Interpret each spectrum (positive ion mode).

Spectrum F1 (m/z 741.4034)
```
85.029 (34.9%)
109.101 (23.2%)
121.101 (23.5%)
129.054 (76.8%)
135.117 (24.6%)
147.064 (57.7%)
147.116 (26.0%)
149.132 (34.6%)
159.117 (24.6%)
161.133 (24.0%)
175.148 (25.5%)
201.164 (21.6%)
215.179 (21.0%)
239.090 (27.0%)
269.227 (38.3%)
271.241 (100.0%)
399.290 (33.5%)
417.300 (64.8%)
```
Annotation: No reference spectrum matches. No confident formula. Small ions: 161.133 C12H17+, 159.117 C12H15+, 149.132 C11H17+, 147.116 C11H15+, 135.117 C10H15+, 129.054 C6H9O3+, 121.101 C9H13+, 109.101 C8H13+, 85.029 C4H5O2+. tR 5.6 min.

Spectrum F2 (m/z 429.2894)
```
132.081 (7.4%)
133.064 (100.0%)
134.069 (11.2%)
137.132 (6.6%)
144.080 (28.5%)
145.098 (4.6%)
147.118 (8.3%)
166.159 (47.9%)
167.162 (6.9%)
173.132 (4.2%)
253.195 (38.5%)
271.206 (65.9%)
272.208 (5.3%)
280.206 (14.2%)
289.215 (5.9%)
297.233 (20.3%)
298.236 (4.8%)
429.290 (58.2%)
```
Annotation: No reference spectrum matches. Tentative formulas, best first: C29H37N2O+, score 0.28; C21H41N4O3S+, score 0.09. Small ions: 166.159 C11H20N+, 137.132 C10H17+, 132.081 C9H10N+. tR 5.8 min.

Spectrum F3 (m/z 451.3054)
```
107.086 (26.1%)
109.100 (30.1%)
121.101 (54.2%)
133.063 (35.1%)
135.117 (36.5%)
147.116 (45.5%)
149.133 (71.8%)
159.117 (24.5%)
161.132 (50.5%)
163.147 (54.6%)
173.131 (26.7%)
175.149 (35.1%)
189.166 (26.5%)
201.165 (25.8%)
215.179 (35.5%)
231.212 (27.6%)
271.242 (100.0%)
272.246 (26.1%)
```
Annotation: Tentative composition C26H43O6+. tR 6.0 min.
Annotated peaks: m/z 271.242 C20H31+ loss of C6H12O6; m/z 215.179 C16H23+; m/z 173.131 C13H17+; m/z 163.147 C12H19+; m/z 161.132 C12H17+; m/z 159.117 C12H15+; m/z 149.133 C11H17+; m/z 147.116 C11H15+; m/z 135.117 C10H15+; m/z 121.101 C9H13+; m/z 109.100 C8H13+; m/z 107.086 C8H11+

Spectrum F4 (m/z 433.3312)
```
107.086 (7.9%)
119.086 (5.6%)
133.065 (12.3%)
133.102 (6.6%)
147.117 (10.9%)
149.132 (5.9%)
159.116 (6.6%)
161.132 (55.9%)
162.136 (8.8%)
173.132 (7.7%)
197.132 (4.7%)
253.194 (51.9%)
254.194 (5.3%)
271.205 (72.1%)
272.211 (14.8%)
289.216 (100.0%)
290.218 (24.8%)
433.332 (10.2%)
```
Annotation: Likely Chlorogenin, CC1CCC2(OC1)OC1CC3C4CC(O)C5CC(O)CCC5(C)C4CCC3(C)C1C2C or a close isomer (C27H44O4, [M+H]+). Class: Prenol lipids. tR 6.1 min.
Possible structures for C27H44O4 [M+H]+ (probability): Gitogenin, CC1CCC2(OC1)OC1CC3C4CCC5CC(O)C(O)CC5(C)C4CCC3(C)C1C2C 0.30; 5beta-spirostan-1beta,3alpha-diol, CC1CCC2(OC1)OC1CC3C4CCC5CC(O)CC(O)C5(C)C4CCC3(C)C1C2C 0.09; Digalogenin, CC1CCC2(OC1)OC1C(O)C3C4CCC5CC(O)CCC5(C)C4CCC3(C)C1C2C 0.08; CC1CCC2(OC1)OC1CC3C4CCC5C(O)C(O)CCC5(C)C4CCC3(C)C1C2C 0.07; Chlorogenin, CC1CCC2(OC1)OC1CC3C4CC(O)C5CC(O)CCC5(C)C4CCC3(C)C1C2C 0.06; none of these 0.40
Annotated peaks: m/z 433.332 C27H45O4+ (precursor); m/z 289.216 C19H29O2+ loss of C8H16O2; m/z 271.205 C19H27O+ loss of C8H18O3; m/z 197.132 C15H17+; m/z 173.132 C13H17+; m/z 161.132 C12H17+; m/z 159.116 C12H15+; m/z 149.132 C11H17+; m/z 147.117 C11H15+; m/z 133.065 C9H9O+; m/z 107.086 C8H11+

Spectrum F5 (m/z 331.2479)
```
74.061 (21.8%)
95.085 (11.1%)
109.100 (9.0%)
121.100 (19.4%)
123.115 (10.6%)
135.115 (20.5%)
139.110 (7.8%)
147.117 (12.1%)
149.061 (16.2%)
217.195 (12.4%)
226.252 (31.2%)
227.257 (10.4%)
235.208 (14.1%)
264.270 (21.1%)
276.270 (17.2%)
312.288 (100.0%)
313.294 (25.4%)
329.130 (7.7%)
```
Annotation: Tentative composition C18H35O5+. tR 6.2 min.

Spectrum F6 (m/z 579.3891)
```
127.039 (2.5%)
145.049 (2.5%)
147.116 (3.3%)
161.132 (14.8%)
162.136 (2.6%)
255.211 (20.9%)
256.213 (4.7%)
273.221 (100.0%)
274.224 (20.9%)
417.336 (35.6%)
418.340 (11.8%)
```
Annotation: Likely Timosaponin a1, CC1CCC2(OC1)OC1CC3C4CCC5CC(OC6OC(CO)C(O)C(O)C6O)CCC5(C)C4CCC3(C)C1C2C or a close isomer (C33H54O8, [M+H]+). tR 6.3 min.
Possible structures (probability): Timosaponin a1, CC1CCC2(OC1)OC1CC3C4CCC5CC(OC6OC(CO)C(O)C(O)C6O)CCC5(C)C4CCC3(C)C1C2C as [M+H]+ 0.10; Asparagoside B, CC(CCC1(O)OC2CC3C4CCC5CC(O)CCC5(C)C4CCC3(C)C2C1C)COC1OC(CO)C(O)C(O)C1O as [M+H-H2O]+ 0.07; none of these 0.83
Annotated peaks: m/z 417.336 C27H45O3+ loss of C6H10O5; m/z 273.221 C19H29O+; m/z 255.211 C19H27+; m/z 161.132 C12H17+

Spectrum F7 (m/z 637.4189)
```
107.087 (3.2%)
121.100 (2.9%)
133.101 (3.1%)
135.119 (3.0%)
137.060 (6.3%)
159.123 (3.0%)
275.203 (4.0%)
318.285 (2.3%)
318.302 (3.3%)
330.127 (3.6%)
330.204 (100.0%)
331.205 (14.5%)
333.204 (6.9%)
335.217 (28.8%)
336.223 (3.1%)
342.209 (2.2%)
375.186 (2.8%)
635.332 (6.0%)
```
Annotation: Tentative composition C36H58N2NaO6+. tR 6.5 min.
Annotated peaks: m/z 333.204 C18H30NaO4+; m/z 330.204 C18H29NNaO3+; m/z 137.060 C8H9O2+

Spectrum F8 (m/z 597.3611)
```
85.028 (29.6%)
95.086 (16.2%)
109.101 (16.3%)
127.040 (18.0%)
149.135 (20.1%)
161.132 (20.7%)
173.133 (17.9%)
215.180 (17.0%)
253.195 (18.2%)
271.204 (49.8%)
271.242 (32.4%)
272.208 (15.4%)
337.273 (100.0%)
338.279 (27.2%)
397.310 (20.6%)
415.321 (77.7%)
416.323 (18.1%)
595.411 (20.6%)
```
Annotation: Tentative composition C36H53O5S+. tR 6.6 min.
Annotated peaks: m/z 415.321 C27H43O3+ loss of C9H10O2S; m/z 397.310 C27H41O2+; m/z 337.273 C21H37O3+; m/z 271.242 C20H31+; m/z 253.195 C19H25+; m/z 173.133 C13H17+; m/z 161.132 C12H17+; m/z 109.101 C8H13+; m/z 95.086 C7H11+; m/z 85.028 C4H5O2+

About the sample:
Source given for the study: food metagenome
Instrument: maXis
Study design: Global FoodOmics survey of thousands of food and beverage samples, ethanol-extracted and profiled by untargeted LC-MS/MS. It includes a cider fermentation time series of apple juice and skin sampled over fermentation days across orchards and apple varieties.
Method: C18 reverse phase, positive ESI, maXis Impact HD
Material: food
Extract: ethanol-water
Project: GFOP - Food - Plate1-26;28
